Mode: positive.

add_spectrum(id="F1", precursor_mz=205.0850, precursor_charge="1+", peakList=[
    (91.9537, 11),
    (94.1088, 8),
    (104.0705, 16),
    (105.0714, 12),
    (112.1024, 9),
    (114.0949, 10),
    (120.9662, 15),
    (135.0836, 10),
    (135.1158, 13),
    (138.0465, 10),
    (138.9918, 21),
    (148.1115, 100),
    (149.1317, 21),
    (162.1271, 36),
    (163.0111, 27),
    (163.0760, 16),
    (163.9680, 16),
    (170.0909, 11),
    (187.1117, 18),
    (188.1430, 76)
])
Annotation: Tentative composition C12H13O3+. This scan alone may not settle the call. tR 66.9 min.

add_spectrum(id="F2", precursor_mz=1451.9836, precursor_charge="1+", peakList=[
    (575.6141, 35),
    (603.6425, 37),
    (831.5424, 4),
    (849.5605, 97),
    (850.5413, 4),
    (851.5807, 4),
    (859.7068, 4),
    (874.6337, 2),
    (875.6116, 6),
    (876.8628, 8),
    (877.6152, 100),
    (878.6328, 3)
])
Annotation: Tentative composition C79H146NaO17P2+. This scan alone may not settle the call. Some main peaks are unassigned, so the spectrum may be mixed. tR 67.7 min.

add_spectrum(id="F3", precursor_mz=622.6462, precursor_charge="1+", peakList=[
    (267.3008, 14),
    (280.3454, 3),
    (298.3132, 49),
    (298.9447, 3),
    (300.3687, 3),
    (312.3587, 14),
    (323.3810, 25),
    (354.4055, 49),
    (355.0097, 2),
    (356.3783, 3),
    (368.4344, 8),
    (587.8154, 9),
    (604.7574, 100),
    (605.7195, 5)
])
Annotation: The ion is C41H84NO2+. This scan alone may not settle the call. Some main peaks are unassigned, so the spectrum may be mixed. tR 66.8 min.

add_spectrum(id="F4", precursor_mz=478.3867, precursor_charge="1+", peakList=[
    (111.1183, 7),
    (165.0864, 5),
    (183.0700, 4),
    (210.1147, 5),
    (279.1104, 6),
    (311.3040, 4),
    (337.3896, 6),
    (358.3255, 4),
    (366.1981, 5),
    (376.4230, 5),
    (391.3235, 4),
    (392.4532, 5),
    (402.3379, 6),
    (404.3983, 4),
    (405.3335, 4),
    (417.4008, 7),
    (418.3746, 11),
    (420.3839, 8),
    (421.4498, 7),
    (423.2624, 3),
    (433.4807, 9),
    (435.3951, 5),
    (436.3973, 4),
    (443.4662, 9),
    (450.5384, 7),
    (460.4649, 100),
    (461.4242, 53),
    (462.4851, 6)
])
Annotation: Tentative composition C29H52NO4+. This scan alone may not settle the call. tR 67.3 min.

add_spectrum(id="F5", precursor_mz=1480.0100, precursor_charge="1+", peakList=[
    (95.0854, 5, "C7H11+"),
    (97.1010, 3),
    (109.1010, 3),
    (121.1009, 4),
    (135.1165, 4),
    (149.1322, 3),
    (176.9919, 3),
    (195.0025, 2),
    (247.2417, 3),
    (256.9579, 11, "C3H8NaO8P2+"),
    (265.2519, 11, "C18H33O+"),
    (274.9687, 100, "C3H10NaO9P2+"),
    (575.5013, 2),
    (595.2386, 3),
    (601.5204, 2),
    (602.5184, 3),
    (603.5334, 84),
    (604.5353, 3),
    (613.2487, 3),
    (877.4940, 5)
])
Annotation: Likely formula C81H150O17P2 ([M+Na]+, ion C81H150NaO17P2+). Confidence 0.74. tR 67.9 min.

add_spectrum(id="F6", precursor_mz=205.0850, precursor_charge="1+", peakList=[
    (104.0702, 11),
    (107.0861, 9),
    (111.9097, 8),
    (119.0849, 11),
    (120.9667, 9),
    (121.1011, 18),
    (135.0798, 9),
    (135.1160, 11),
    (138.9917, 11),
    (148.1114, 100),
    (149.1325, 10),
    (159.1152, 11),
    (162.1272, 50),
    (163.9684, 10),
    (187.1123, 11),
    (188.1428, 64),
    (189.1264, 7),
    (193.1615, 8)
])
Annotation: Tentative composition C12H13O3+. This spectrum alone may not be enough to confirm it. tR 65.9 min.

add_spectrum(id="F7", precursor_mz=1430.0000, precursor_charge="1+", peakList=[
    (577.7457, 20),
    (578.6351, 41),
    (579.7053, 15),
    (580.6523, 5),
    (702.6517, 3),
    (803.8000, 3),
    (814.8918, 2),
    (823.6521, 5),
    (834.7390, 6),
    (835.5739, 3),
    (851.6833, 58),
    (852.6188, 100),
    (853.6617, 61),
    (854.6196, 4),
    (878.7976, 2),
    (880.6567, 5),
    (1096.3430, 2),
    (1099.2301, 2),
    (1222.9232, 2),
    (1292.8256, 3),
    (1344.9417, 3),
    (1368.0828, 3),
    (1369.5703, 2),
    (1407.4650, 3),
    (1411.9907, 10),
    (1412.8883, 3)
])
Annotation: Tentative composition C79H147O17P2+. Another ion of the same compound would help confirm this. Some main peaks are unassigned, so the spectrum may be mixed. tR 67.7 min.

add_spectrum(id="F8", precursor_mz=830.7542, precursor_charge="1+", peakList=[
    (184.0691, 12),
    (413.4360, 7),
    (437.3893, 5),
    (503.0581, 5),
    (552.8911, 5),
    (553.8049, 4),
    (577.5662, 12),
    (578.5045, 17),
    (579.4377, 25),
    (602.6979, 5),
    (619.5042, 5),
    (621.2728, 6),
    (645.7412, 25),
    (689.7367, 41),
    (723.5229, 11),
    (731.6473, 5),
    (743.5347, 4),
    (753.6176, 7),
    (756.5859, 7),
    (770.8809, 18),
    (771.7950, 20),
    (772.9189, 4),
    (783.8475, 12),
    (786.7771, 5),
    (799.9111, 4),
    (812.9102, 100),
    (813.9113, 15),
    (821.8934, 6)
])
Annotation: Tentative composition C53H100NO5+. tR 67.8 min.

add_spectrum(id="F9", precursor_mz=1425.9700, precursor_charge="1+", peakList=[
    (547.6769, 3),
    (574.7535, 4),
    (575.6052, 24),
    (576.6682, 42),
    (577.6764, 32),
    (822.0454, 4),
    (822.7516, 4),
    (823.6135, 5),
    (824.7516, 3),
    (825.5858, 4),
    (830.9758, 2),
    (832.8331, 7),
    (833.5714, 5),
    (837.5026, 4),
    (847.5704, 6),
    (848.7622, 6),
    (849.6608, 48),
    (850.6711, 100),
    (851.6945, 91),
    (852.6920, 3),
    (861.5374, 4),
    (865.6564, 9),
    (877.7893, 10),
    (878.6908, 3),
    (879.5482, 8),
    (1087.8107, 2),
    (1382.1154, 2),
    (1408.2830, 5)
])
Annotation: Tentative composition C77H144NaO17P2+. This scan alone may not settle the call. Some main peaks are unassigned, so the spectrum may be mixed. tR 66.0 min.

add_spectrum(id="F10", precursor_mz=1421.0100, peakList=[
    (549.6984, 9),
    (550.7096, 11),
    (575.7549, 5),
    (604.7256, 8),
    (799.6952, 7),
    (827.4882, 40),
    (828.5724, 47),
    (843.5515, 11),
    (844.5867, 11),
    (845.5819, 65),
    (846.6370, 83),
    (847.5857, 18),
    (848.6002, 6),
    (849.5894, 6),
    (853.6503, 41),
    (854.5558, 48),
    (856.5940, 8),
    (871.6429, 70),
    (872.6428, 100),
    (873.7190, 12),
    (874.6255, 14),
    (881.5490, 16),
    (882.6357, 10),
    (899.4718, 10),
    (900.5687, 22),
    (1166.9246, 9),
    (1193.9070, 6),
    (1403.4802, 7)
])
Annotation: Tentative composition C77H148NO17P2+. Another ion of the same compound would help confirm this. Some main peaks are unassigned, so the spectrum may be mixed. tR 66.2 min.

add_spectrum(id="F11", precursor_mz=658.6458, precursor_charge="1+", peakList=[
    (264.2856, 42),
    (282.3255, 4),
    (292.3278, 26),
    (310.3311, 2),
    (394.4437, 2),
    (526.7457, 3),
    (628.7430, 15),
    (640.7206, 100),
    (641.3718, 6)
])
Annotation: The ion is C44H84NO2+. This scan alone may not settle the call. Some main peaks are unassigned, so the spectrum may be mixed. tR 66.0 min.

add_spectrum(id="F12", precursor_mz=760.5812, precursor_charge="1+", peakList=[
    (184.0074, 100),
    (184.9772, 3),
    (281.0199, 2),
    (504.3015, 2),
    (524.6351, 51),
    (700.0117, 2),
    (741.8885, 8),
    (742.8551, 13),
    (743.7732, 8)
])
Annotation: The ion is C42H83NO8P+. tR 66.3 min.

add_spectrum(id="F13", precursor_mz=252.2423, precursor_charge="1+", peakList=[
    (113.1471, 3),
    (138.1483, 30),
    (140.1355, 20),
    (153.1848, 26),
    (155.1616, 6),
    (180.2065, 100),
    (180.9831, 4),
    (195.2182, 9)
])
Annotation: The ion is C15H30N3+. This scan alone may not settle the call. Some main peaks are unassigned, so the spectrum may be mixed. tR 67.9 min.

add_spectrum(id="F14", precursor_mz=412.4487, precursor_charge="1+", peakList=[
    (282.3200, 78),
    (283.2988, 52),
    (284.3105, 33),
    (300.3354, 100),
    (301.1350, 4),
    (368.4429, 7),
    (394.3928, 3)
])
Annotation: The ion is C27H58NO+. This scan alone may not settle the call. Some main peaks are unassigned, so the spectrum may be mixed. tR 67.3 min.

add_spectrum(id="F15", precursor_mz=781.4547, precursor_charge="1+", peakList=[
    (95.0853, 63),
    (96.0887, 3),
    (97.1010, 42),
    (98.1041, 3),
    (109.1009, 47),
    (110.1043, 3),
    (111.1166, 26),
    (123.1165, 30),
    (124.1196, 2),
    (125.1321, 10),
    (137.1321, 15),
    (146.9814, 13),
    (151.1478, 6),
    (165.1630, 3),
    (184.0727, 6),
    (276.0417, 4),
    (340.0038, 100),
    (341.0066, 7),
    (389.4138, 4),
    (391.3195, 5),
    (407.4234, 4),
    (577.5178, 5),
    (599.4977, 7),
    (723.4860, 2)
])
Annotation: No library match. No confident formula. Small ions: 151.1478 C11H19+, 137.1321 C10H17+, 125.1321 C9H17+, 123.1165 C9H15+, 111.1166 C8H15+, 109.1009 C8H13+, 97.1010 C7H13+, 95.0853 C7H11+. tR 66.4 min.

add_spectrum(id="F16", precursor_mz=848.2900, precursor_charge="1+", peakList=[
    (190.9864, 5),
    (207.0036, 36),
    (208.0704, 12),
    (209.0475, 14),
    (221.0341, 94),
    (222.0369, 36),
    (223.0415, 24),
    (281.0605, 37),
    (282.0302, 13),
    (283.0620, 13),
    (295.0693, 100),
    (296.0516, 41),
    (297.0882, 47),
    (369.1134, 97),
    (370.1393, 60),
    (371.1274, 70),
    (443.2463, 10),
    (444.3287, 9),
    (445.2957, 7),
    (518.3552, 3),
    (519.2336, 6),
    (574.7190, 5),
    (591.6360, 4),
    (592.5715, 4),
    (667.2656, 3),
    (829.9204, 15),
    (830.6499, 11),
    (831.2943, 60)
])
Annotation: Likely siloxane background ion. This scan alone may not settle the call. Confidence 0.93. tR 66.9 min.

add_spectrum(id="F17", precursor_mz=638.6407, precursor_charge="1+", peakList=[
    (95.0853, 5, "C7H11+"),
    (97.1009, 2),
    (109.1009, 3),
    (123.1162, 2),
    (254.2837, 3),
    (266.2834, 26, "C18H36N+"),
    (270.2784, 3),
    (283.2622, 3),
    (284.2939, 47, "C18H38NO+"),
    (302.3042, 8, "C18H40NO2+"),
    (354.3717, 27, "C23H48NO+"),
    (602.6217, 8, "C41H80NO+"),
    (620.6314, 100, "C41H82NO2+")
])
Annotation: Probably Cer 41:0;O2, C41H83NO3, as [M+H]+. Confidence 0.82. tR 66.0 min.

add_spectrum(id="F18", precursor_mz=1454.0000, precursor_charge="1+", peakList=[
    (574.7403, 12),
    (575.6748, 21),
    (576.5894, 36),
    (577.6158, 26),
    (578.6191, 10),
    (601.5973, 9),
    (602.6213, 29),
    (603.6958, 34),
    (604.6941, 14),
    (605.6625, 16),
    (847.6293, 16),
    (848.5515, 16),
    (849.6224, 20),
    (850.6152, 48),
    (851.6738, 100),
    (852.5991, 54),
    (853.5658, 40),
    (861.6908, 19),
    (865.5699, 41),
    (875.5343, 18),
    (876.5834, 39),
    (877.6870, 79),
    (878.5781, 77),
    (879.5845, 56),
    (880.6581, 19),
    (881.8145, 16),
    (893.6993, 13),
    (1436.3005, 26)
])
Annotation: Tentative composition C81H147O17P2+. Another ion of the same compound would help confirm this. Some main peaks are unassigned, so the spectrum may be mixed. tR 66.8 min.

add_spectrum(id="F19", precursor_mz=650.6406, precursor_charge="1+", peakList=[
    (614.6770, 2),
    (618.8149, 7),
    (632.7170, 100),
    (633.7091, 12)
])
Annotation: The ion is C42H84NO3+. This scan alone may not settle the call. tR 66.1 min.

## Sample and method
Organism or sample type: Homo sapiens
MS platform: LTQ Orbitrap Velos
Run details: material: primary human airway epithelial cells; method: lipidomics, positive mode, LTQ Orbitrap Velos, HSS T3 column; treatment: mock infection; time: 12 h; extract: MPLEx chloroform/methanol, organic phase
Study: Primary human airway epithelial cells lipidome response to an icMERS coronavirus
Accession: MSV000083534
